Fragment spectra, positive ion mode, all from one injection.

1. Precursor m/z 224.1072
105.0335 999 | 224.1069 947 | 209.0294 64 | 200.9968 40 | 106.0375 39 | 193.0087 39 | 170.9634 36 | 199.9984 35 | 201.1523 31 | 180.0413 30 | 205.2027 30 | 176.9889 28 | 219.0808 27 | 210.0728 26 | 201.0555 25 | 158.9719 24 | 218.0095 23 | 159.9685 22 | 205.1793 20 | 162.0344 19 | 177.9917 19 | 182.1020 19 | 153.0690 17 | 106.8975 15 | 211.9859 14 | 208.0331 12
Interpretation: The ion is C15H14NO+. A better scan would help confirm this. Estimated probability 0.98. RT 282 s.
Assigned peaks: 224.1069 = C15H14NO+ (precursor) | 105.0335 = C7H5O+ (loss of C8H9N)

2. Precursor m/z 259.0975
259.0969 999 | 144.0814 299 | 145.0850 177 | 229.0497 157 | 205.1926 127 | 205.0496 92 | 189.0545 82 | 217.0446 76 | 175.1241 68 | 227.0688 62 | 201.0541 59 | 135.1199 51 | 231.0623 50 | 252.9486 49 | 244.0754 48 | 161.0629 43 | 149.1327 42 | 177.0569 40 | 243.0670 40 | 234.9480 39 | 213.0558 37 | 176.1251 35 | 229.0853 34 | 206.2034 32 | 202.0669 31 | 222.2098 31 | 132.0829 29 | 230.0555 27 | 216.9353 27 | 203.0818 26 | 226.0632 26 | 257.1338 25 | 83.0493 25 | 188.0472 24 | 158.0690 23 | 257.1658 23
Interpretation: The ion is C15H15O4+. A better scan would help confirm this. RT 284 s.

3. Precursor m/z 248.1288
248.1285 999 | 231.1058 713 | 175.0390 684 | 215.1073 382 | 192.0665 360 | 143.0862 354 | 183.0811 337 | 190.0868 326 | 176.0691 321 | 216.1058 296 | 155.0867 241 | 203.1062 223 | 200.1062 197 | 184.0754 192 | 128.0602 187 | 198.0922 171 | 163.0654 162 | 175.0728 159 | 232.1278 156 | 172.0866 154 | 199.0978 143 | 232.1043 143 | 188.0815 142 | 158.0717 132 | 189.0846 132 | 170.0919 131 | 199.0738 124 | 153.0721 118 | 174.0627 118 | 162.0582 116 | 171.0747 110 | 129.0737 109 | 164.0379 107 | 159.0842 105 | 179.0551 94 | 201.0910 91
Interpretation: The ion is C14H18NO3+. RT 286 s.

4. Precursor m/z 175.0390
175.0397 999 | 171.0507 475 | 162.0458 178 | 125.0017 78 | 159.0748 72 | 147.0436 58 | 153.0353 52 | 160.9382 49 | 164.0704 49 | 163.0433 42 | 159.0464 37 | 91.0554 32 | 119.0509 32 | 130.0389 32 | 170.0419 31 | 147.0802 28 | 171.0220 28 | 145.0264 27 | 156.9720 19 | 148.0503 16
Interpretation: The ion is C10H7O3+. A better scan would help confirm this. RT 287 s.

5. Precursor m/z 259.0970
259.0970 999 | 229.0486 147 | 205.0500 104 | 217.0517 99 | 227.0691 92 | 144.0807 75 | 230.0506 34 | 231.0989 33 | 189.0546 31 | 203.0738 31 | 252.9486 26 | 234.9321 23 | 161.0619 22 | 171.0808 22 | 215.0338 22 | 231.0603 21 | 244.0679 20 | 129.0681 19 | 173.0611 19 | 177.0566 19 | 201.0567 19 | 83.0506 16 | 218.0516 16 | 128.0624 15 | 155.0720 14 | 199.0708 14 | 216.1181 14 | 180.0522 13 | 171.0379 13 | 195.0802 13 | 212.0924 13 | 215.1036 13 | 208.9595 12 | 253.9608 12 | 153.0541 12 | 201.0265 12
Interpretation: The ion is C15H15O4+. RT 287 s.

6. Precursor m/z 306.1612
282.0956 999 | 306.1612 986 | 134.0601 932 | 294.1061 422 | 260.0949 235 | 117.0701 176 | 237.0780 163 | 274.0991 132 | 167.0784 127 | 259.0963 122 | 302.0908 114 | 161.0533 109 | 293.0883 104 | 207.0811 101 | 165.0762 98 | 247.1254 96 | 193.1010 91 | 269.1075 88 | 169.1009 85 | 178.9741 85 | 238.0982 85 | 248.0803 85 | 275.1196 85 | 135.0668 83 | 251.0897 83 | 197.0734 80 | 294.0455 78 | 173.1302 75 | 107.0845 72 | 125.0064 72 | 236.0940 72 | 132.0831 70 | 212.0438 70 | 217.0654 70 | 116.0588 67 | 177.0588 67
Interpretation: Ion formula probably C19H20N3O+. A better scan would help confirm this. RT 288 s.

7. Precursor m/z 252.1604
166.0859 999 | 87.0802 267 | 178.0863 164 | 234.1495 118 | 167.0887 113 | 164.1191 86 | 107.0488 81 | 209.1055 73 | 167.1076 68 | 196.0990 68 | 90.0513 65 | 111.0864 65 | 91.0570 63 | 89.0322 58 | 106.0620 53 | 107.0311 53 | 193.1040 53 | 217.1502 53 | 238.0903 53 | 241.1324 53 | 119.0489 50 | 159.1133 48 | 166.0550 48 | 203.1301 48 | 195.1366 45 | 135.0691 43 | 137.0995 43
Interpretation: C14H22NO3+; most likely C14H21NO3 as [M+H]+. No structure assigned. Likely class: Phenol ethers. Estimated probability 0.87. RT 289 s.
Assigned peaks: 234.1495 = C14H20NO2+ (loss of H2O) | 178.0863 = C10H12NO2+ (loss of C4H10O) | 167.1076 = C10H15O2+ (loss of C4H7NO) | 166.0859 = C9H12NO2+ (loss of C5H10O) | 119.0489 = C8H7O+ (loss of C6H15NO2) | 107.0488 = C7H7O+ (loss of C7H15NO2) | 87.0802 = C5H11O+ (loss of C9H11NO2)

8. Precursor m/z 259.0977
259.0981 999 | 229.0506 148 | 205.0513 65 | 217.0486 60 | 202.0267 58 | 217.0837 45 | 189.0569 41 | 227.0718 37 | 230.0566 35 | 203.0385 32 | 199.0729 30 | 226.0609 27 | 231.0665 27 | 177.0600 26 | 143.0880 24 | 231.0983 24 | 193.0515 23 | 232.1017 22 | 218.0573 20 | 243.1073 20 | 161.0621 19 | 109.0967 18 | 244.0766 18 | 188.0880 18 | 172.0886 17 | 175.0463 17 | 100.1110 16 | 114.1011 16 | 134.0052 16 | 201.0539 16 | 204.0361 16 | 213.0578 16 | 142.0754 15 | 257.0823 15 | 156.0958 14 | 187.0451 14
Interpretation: The ion is C15H15O4+. RT 290 s.

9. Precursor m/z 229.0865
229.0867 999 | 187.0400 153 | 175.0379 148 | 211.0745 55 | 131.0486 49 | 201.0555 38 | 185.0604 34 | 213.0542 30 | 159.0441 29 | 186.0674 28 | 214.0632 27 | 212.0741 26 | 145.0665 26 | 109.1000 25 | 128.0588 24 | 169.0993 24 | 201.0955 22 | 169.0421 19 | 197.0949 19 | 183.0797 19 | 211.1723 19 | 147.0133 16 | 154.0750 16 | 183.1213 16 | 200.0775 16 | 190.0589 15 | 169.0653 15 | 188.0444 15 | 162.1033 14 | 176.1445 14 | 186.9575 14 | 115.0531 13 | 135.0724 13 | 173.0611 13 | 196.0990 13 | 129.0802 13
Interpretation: The ion is C14H13O3+. RT 290 s.

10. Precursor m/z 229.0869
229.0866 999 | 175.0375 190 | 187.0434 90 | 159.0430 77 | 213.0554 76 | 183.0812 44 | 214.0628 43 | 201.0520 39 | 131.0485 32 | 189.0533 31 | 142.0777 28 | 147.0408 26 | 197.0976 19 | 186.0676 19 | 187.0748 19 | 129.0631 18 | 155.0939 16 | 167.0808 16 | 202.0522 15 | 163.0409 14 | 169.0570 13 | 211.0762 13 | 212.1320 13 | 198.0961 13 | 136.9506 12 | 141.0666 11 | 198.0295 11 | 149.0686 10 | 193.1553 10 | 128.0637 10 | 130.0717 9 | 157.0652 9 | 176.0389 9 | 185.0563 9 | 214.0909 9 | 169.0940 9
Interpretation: The ion is C14H13O3+. A better scan would help confirm this. RT 291 s.

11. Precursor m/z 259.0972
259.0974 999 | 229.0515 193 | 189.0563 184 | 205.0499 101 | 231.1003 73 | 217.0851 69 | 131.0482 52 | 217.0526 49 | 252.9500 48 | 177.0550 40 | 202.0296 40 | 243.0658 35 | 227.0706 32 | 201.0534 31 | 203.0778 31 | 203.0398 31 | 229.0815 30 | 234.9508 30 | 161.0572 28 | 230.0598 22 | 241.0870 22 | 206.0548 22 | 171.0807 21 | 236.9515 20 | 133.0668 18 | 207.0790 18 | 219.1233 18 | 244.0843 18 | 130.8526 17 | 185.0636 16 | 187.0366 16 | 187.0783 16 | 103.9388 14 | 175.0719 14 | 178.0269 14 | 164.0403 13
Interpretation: The ion is C15H15O4+. RT 292 s.

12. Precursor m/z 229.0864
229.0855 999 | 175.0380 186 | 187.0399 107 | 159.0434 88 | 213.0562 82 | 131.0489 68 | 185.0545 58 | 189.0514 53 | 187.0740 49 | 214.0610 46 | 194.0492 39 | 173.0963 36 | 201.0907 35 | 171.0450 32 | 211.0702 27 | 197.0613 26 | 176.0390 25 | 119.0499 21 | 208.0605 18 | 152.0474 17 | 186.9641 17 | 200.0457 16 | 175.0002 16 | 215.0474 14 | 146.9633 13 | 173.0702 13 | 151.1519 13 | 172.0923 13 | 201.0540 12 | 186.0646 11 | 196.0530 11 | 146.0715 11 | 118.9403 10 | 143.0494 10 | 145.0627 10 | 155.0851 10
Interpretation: The ion is C14H13O3+. A better scan would help confirm this. RT 292 s.

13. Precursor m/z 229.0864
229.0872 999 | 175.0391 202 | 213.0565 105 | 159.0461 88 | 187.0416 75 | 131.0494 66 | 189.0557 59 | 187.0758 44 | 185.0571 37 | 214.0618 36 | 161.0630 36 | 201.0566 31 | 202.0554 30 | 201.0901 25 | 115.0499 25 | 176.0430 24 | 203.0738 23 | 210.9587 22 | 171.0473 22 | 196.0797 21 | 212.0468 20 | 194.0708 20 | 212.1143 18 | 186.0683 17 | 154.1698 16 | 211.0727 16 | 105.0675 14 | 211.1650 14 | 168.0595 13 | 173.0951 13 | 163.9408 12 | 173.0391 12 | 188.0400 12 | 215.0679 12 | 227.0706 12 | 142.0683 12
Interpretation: The ion is C14H13O3+. A better scan would help confirm this. RT 294 s.

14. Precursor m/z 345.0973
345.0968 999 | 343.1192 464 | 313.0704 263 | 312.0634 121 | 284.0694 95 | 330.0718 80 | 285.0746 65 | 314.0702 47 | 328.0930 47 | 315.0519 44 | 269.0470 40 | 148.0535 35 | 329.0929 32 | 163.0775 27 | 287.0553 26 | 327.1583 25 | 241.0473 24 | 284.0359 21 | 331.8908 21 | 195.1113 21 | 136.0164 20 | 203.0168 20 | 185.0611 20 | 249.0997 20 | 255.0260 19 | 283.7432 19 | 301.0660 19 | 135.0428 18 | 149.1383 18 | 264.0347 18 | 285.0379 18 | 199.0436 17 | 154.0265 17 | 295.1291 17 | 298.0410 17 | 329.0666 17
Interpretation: The ion is C18H17O7+. A better scan would help confirm this. RT 294 s.

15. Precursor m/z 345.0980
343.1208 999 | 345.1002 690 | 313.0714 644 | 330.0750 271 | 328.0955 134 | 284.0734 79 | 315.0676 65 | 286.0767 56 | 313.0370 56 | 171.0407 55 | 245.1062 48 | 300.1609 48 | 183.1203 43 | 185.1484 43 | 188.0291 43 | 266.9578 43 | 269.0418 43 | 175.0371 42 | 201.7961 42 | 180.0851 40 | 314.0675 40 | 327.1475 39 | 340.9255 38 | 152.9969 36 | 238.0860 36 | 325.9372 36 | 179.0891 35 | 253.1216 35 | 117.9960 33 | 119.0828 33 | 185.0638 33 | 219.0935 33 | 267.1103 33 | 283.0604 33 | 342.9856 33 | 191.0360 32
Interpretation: Mass differences fit CH4O to 313.0714. By mass alone: 171.0407 C6H7N2O4+. RT 295 s.

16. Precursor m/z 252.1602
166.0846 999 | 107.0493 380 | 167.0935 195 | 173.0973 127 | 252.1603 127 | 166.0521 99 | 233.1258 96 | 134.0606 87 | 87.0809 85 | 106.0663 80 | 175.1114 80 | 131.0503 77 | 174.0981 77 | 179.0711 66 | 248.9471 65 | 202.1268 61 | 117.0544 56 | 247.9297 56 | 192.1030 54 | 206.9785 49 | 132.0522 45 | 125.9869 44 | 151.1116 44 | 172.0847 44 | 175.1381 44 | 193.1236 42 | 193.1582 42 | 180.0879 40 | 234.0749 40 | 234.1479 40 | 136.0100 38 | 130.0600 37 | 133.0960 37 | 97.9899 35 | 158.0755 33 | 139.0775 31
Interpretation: C14H22NO3+; most likely C14H21NO3 as [M+H]+. No structure assigned. Some main peaks are unassigned, so the spectrum may be mixed. RT 298 s.

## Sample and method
Organism or sample type: Citrus sinensis
Instrument: maXis 4G
Preparation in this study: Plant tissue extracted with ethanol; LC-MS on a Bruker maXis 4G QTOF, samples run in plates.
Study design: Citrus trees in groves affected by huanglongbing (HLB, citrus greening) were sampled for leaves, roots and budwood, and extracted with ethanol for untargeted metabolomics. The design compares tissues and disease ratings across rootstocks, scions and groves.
Hlb disease rating: 2
Strain: Parson Brown
Health: Survivor
Material: Roots
Genotype: rootstock: Sour Orange
Data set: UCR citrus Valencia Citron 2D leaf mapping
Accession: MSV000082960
